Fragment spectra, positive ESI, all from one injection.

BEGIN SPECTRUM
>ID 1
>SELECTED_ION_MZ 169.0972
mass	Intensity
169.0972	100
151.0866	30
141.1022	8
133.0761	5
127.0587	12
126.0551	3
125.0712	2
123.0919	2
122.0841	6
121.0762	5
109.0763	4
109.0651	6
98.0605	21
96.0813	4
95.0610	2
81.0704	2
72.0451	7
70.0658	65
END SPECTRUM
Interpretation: Likely formula C8H12N2O2 ([M+H]+, ion C8H13N2O2+). Confidence 0.72. It comes off at 389 s.
Structure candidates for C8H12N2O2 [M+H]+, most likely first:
  Cyclo(-Ala-Pro), CC1N=C(O)C2CCCN2C1=O (54%)
  N-ethenyl-N-[2-[ethenyl(formyl)amino]ethyl]formamide, C=CN(C=O)CCN(C=C)C=O (3%)
  3-[2-[[(Z)-3-oxoprop-1-enyl]amino]ethylamino]prop-2-enal, O=CC=CNCCNC=CC=O (3%)
  none of these (40%)
Peaks:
  169.0972: C8H13N2O2+ (precursor)
  151.0866: C8H11N2O+ (H2O lost)
  141.1022: C7H13N2O+ (CO lost)
  133.0761: C8H9N2+ (2 H2O lost)
  126.0551: C6H8NO2+ (C2H5N lost)
  121.0762: C7H9N2+ (CH4O2 lost)
  109.0763: C6H9N2+ (C2H4O2 lost)
  109.0651: C7H9O+ (CH4N2O lost)
  98.0605: C5H8NO+ (C3H5NO lost)
  96.0813: C6H10N+ (C2H3NO2 lost)
  72.0451: C3H6NO+ (C5H7NO lost)
  70.0658: C4H8N+ (C4H5NO2 lost)

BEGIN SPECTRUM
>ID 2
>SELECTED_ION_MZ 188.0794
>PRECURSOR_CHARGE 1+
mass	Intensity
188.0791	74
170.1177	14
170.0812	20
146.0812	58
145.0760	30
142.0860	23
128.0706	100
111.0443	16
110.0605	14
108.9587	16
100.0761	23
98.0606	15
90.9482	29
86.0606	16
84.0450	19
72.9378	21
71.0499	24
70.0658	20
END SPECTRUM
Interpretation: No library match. No formula scored well. Low-mass fragments fit 146.0812 C6H12NO3+, 128.0706 C6H10NO2+, 111.0443 C6H7O2+, 110.0605 C6H8NO+, 98.0606 C5H8NO+, 86.0606 C4H8NO+, 84.0450 C4H6NO+. It comes off at 400 s.

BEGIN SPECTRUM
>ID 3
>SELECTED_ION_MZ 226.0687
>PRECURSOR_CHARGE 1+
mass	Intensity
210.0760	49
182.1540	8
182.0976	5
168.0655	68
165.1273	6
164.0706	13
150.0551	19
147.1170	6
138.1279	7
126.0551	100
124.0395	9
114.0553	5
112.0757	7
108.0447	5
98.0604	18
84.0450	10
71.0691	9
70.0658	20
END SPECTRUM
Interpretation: Best ion formula, uncertain: C8H13NNaO5+. The call may need more than this one scan. Confidence 0.68. It comes off at 392 s.
Structure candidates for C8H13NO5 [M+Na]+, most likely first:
  2-[(2-carboxyacetyl)amino]-3-methylbutanoic acid, CC(C)C(NC(=O)CC(=O)O)C(=O)O (14%)
  3-[(1-ethoxy-1-oxopropan-2-yl)amino]-3-oxopropanoic acid, CCOC(=O)C(C)NC(=O)CC(=O)O (12%)
  none of these (74%)
Peaks:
  168.0655: C8H10NO3+ (H3NaO2 lost)
  150.0551: C8H8NO2+ (H5NaO3 lost)
  126.0551: C6H8NO2+
  124.0395: C6H6NO2+
  114.0553: C5H8NO2+
  112.0757: C6H10NO+
  108.0447: C6H6NO+
  98.0604: C5H8NO+
  84.0450: C4H6NO+
  70.0658: C4H8N+

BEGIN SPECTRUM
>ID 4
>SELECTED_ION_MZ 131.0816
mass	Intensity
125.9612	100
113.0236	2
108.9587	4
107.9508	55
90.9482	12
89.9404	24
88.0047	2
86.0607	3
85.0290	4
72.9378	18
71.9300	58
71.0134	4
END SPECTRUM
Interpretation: Likely formula C5H10N2O2 ([M+H]+, ion C5H11N2O2+). Some main peaks are unassigned, so the spectrum may be mixed. It comes off at 390 s.

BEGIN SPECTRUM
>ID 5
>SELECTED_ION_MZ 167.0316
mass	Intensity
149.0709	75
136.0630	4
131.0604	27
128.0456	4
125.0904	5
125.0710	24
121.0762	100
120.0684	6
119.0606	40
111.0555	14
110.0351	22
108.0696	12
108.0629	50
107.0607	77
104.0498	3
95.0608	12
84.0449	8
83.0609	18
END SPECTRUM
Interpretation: Composition C6H8NaO4+; not identified further. This ion alone may not settle the call. Some main peaks are unassigned, so the spectrum may be mixed. It comes off at 400 s.

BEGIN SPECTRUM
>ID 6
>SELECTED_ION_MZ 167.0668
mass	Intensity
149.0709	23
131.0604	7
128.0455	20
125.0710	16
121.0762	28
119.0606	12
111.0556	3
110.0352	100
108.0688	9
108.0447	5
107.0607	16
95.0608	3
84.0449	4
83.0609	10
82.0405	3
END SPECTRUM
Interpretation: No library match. No formula scored well. Low-mass fragments fit 110.0352 C4H4N3O+. It comes off at 388 s.

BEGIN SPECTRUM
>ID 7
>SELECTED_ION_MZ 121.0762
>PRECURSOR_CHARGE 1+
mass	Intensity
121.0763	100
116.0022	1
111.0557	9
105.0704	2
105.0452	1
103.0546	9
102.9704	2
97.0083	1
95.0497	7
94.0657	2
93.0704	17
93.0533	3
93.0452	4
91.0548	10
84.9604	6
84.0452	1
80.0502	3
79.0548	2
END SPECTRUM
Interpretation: Best ion formula, uncertain: C7H9N2+. May be an in-source fragment. It comes off at 397 s.

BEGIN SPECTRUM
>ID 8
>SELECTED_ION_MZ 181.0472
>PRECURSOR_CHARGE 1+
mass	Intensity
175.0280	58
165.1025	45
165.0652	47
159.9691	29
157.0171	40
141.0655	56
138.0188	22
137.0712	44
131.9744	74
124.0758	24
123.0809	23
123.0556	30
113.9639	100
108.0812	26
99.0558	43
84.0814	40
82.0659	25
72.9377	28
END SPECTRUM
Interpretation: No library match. No formula scored well. Low-mass fragments fit 123.0556 C6H7N2O+, 99.0558 C4H7N2O+. It comes off at 397 s.

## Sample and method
Organism: Streptomyces sp. 11-1-2
Acquired on: Q Exactive
Medium: yeast extract-malt extract-starch agar
Material: agar culture ethyl acetate extract
Genotype: wild type
Time: 14 days
Strain: 11-1-2
Project: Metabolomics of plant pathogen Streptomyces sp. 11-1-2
Keywords: Streptomyces, Phytotoxin, Plant pathogen, metabolomics
Repository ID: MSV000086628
